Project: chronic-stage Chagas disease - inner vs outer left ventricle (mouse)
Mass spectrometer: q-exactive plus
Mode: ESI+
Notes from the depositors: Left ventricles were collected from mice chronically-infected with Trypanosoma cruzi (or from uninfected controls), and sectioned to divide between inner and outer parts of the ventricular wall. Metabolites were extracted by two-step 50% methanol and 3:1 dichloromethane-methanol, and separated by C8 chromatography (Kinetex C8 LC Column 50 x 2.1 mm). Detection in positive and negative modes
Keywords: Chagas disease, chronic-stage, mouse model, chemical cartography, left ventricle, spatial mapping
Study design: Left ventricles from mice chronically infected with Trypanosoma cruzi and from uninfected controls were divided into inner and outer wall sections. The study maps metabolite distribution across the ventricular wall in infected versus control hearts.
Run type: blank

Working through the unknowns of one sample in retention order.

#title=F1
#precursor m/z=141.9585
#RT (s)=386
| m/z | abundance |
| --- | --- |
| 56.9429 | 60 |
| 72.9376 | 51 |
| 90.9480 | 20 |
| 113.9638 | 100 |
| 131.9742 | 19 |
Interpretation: Reads as inorganic or metal-containing ion.

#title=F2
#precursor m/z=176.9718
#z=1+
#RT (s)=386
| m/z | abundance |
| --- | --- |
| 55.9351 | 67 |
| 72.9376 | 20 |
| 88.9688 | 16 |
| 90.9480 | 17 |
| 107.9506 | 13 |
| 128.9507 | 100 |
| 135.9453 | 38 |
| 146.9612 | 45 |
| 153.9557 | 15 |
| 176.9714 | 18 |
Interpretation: Reads as inorganic or metal-containing ion.

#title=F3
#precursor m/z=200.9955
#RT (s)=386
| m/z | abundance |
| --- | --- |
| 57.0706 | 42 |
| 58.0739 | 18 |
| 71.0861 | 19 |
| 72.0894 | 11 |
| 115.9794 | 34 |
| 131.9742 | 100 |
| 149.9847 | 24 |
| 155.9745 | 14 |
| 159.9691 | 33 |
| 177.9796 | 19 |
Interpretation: Reads as inorganic or metal-containing ion.
